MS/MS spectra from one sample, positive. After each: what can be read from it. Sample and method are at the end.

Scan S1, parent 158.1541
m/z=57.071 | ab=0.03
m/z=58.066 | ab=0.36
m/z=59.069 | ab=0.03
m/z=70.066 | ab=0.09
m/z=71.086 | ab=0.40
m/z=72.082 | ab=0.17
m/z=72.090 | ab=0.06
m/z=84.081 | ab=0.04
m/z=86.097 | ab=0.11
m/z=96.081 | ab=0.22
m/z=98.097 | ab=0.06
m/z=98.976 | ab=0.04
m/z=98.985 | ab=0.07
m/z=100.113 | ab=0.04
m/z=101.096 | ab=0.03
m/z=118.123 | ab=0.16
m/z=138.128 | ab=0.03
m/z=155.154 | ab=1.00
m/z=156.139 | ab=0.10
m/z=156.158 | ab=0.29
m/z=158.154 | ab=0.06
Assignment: Likely formula C9H19NO ([M+H]+, ion C9H20NO+). The spectrum may be mixed. Observed at 4.7 min. CE 30.
Peaks:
  m/z 58.066 C3H8N+
  m/z 70.066 C4H8N+
  m/z 71.086 C5H11+
  m/z 72.082 C4H10N+
  m/z 86.097 C5H12N+
  m/z 96.081 C6H10N+
  m/z 98.097 C6H12N+
  m/z 118.123 C6H16NO+
  m/z 158.154 C9H20NO+ precursor

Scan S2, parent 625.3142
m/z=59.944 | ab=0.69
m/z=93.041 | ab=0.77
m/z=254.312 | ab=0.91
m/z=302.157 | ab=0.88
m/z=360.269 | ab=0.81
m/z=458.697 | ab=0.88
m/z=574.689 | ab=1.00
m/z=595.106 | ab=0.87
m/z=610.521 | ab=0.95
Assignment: Composition C34H50KO8+; not identified further. This ion alone may not settle the call. Some main peaks are unassigned, so the spectrum may be mixed. Observed at 5.3 min. CE 30.

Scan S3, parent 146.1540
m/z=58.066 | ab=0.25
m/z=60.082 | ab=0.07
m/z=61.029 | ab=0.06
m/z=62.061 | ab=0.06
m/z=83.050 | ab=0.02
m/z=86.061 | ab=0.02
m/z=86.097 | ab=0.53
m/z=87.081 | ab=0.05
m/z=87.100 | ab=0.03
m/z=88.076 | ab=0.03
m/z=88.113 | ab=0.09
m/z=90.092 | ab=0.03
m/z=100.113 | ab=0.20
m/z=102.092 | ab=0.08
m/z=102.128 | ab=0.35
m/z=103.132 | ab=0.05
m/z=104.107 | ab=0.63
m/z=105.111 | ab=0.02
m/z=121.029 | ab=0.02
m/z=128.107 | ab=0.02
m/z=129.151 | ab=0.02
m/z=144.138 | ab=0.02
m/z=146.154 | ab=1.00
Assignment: Likely formula C8H19NO ([M+H]+, ion C8H20NO+). Class: Organonitrogen compounds. Observed at 5.5 min. CE 30.
Candidates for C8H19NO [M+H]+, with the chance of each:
  0.16 N-ethyl-N-propylpropan-1-amine oxide, CCC[N+]([O-])(CC)CCC
  0.06 CCCC[N+](C)([O-])CCC (in silico)
  0.78 something else
Peaks:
  m/z 58.066 C3H8N+
  m/z 60.082 C3H10N+
  m/z 62.061 C2H8NO+
  m/z 86.097 C5H12N+
  m/z 87.081 C5H11O+
  m/z 88.076 C4H10NO+
  m/z 88.113 C5H14N+
  m/z 90.092 C4H12NO+
  m/z 100.113 C6H14N+
  m/z 102.092 C5H12NO+
  m/z 102.128 C6H16N+
  m/z 104.107 C5H14NO+
  m/z 146.154 C8H20NO+ precursor

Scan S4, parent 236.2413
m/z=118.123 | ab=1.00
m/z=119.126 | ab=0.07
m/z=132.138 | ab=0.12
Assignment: Unassigned. Observed at 5.5 min. CE 30.

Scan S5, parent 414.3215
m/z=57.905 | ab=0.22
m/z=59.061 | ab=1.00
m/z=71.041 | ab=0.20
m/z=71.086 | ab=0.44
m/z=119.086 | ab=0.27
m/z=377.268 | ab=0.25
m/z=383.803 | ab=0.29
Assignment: Composition C23H44NO5+; not identified further. This scan alone may not settle the call. Some main peaks are unassigned, so the spectrum may be mixed. Observed at 6.2 min. CE 30.

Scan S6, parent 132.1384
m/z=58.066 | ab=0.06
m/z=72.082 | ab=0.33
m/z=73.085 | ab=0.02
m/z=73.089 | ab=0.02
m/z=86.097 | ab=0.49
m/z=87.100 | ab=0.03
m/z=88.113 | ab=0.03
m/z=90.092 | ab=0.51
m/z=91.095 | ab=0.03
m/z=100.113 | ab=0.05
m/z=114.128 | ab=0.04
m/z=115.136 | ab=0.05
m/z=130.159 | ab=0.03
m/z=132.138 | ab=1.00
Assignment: Likely formula C7H17NO ([M+H]+, ion C7H18NO+). Class: Organonitrogen compounds. Observed at 6.3 min. CE 30.
Candidates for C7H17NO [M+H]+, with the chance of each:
  0.13 N-methyl-N-propylpropan-1-amine oxide, CCC[N+](C)([O-])CCC (in silico)
  0.87 something else
Peaks:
  m/z 58.066 C3H8N+
  m/z 72.082 C4H10N+
  m/z 86.097 C5H12N+
  m/z 88.113 C5H14N+
  m/z 90.092 C4H12NO+
  m/z 100.113 C6H14N+
  m/z 114.128 C7H16N+
  m/z 132.138 C7H18NO+ precursor

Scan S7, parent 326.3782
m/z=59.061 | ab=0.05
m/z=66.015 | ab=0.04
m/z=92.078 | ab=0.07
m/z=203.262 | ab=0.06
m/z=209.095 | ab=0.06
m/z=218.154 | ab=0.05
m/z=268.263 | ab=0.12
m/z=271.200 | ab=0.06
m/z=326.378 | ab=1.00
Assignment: Best ion formula, uncertain: C22H48N+. Observed at 6.5 min. CE 30.

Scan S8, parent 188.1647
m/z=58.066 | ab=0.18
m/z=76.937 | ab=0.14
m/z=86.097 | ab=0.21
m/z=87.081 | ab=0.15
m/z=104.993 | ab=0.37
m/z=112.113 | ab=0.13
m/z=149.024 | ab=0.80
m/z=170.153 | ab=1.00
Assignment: Composition C10H22NO2+; not identified further. Observed at 6.9 min. CE 30.

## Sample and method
Species: Homo sapiens
MS platform: Thermo Q Exactive Orbitrap
Strain: mobilized peripheral blood CD34+ cells
Material: cultured cells
Sample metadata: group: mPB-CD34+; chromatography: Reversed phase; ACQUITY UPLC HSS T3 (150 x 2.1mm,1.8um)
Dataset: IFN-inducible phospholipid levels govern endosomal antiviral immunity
